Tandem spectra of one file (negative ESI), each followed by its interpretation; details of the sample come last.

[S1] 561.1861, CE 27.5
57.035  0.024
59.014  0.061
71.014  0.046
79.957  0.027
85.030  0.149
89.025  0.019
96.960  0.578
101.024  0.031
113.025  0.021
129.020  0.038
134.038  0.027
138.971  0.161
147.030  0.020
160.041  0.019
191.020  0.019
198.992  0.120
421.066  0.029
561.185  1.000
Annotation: Ranked ion formulas (unconfirmed): C22H33N4O11S- (score 0.47, explains 97%). Fragments with one fitting formula: 129.020 C5H5O4-, 101.024 C4H5O3-, 85.030 C4H5O2-, 71.014 C3H3O2-, 59.014 C2H3O2-.

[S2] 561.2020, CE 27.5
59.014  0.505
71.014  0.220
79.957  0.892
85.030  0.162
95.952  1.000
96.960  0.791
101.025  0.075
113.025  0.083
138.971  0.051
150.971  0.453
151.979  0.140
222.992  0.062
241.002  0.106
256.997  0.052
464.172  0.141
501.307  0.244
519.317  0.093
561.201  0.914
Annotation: Ranked ion formulas (unconfirmed): C26H33N4O8S- (score 0.08, explains 91%). Fragments with one fitting formula: 113.025 C5H5O3-, 101.025 C4H5O3-, 85.030 C4H5O2-, 71.014 C3H3O2-, 59.014 C2H3O2-.

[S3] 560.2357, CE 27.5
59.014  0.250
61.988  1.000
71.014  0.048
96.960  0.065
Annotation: Fragments with one fitting formula: 59.014 C2H3O2-.

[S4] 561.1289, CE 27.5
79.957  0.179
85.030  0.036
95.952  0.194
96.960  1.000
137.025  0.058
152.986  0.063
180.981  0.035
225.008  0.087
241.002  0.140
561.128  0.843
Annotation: Ranked ion formulas (unconfirmed): C23H29O14S- (score 0.41, explains 100%).

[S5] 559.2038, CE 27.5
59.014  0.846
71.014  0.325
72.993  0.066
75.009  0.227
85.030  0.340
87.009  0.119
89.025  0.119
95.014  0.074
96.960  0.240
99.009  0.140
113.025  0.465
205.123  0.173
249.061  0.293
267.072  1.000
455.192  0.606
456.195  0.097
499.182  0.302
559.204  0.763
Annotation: Best ion formula, uncertain: C25H35O14-. (p = 0.63).
Fragment ions: 559.204: C25H35O14- (precursor) | 499.182: C23H31O12- loss of C2H4O2 | 455.192: C22H31O10- | 267.072: C9H15O9- | 249.061: C9H13O8- | 205.123: C13H17O2- | 113.025: C5H5O3- | 99.009: C4H3O3- | 95.014: C5H3O2- | 89.025: C3H5O3- | 87.009: C3H3O3- | 85.030: C4H5O2- | 75.009: C2H3O3- | 72.993: C2HO3- | 71.014: C3H3O2- | 59.014: C2H3O2-

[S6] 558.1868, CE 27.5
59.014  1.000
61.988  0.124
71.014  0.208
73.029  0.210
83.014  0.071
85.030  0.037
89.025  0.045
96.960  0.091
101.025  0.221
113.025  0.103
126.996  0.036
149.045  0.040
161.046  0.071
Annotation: Ranked ion formulas (unconfirmed): C30H28N3O8- (score 0.35, explains 91%). Fragments with one fitting formula: 161.046 C6H9O5-, 113.025 C5H5O3-, 101.025 C4H5O3-, 83.014 C4H3O2-, 73.029 C3H5O2-, 71.014 C3H3O2-, 59.014 C2H3O2-.

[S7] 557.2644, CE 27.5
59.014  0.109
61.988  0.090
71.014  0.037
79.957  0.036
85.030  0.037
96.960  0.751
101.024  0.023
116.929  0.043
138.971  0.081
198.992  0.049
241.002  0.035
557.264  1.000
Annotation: Best ion formula, uncertain: C24H45O12S-. (p = 0.82).
Fragment ions: 557.264: C24H45O12S- (precursor) | 241.002: C6H9O8S- | 198.992: C4H7O7S- | 138.971: C2H3O5S- | 96.960: HO4S- | 85.030: C4H5O2- | 71.014: C3H3O2- | 59.014: C2H3O2-

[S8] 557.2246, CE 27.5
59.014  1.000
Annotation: Best ion formula, uncertain: C26H37O13-. (p = 0.68).
Fragment ions: 59.014: C2H3O2-

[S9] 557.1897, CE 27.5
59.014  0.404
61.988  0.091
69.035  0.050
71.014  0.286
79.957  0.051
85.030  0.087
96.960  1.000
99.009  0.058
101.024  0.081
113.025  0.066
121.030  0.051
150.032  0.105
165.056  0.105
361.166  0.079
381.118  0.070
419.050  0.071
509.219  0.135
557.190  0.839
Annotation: Fragments with one fitting formula: 113.025 C5H5O3-, 101.024 C4H5O3-, 99.009 C4H3O3-, 85.030 C4H5O2-, 71.014 C3H3O2-, 59.014 C2H3O2-.

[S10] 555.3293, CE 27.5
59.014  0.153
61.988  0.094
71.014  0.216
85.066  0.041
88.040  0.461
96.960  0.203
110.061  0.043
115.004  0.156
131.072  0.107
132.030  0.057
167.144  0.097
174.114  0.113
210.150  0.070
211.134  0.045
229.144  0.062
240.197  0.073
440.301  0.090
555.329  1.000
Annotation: Fragments with one fitting formula: 174.114 C8H16NO3-, 167.144 C11H19O-, 131.072 C6H11O3-, 115.004 C4H3O4-, 110.061 C6H8NO-, 88.040 C3H6NO2-, 85.066 C5H9O-, 71.014 C3H3O2-, 59.014 C2H3O2-.

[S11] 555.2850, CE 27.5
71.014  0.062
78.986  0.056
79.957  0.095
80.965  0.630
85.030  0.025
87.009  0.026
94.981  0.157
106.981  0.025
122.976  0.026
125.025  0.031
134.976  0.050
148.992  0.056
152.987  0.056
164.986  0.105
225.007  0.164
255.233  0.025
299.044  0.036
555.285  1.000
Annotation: A weak lead: SQMG 16:0, C25H48O11S, [M-H]-. (p = 0.62).
Fragment ions: 555.285: C25H47O11S- (precursor) | 299.044: C9H15O9S- | 225.007: C6H9O7S- | 164.986: C4H5O5S- | 152.987: C3H5O5S- | 148.992: C4H5O4S- | 134.976: C3H3O4S- | 125.025: C6H5O3- | 122.976: C2H3O4S- | 94.981: CH3O3S- | 87.009: C3H3O3- | 80.965: HO3S- | 78.986: CH3O2S- | 71.014: C3H3O2-

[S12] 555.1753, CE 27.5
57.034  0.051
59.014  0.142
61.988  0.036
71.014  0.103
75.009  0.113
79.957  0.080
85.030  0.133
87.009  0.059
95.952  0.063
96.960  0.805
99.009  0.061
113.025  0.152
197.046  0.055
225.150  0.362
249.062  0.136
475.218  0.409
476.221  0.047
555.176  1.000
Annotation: Fragments with one fitting formula: 113.025 C5H5O3-, 99.009 C4H3O3-, 87.009 C3H3O3-, 85.030 C4H5O2-, 75.009 C2H3O3-, 71.014 C3H3O2-, 59.014 C2H3O2-, 57.034 C3H5O-. Possible markers: 113.025 (hexuronic acid or hexose fragment).

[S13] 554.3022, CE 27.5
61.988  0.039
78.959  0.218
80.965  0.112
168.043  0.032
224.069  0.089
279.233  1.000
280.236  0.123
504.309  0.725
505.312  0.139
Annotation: Probably LPC 18:2, C26H50NO7P, as [M+Cl]-. (p = 0.71).
Fragment ions: 279.233: C18H31O2-

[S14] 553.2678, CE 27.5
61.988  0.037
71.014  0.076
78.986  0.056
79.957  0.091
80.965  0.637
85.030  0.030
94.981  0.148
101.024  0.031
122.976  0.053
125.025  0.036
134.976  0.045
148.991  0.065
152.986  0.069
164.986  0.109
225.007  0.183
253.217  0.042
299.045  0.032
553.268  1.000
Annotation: C25H45O11S-; most likely C25H46O11S as [M-H]-. No structure assigned. (p = 0.99).
Fragment ions: 553.268: C25H45O11S- (precursor) | 299.045: C9H15O9S- | 253.217: C16H29O2- | 225.007: C6H9O7S- | 164.986: C4H5O5S- | 152.986: C3H5O5S- | 148.991: C4H5O4S- | 134.976: C3H3O4S- | 125.025: C6H5O3- | 122.976: C2H3O4S- | 101.024: C4H5O3- | 94.981: CH3O3S- | 85.030: C4H5O2- | 80.965: HO3S- | 78.986: CH3O2S- | 71.014: C3H3O2-

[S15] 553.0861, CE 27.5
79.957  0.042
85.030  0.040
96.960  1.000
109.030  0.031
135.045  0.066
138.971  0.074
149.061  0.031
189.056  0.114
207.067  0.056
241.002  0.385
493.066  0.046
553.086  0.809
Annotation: C20H25O16S-; most likely C20H26O16S as [M-H]-. No structure assigned. (p = 0.82).
Fragment ions: 553.086: C20H25O16S- (precursor) | 493.066: C18H21O14S- loss of C2H4O2 | 241.002: C6H9O8S- | 207.067: C11H11O4- | 189.056: C11H9O3- | 138.971: C2H3O5S- | 135.045: C8H7O2- | 96.960: HO4S- | 85.030: C4H5O2-

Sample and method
Species named by the depositors: Pithecellobium dulce
Mass spectrometer: Q Exactive
Title: Reference metabolome of Pithecellobium dulce, several tissues, redundant spectra removed
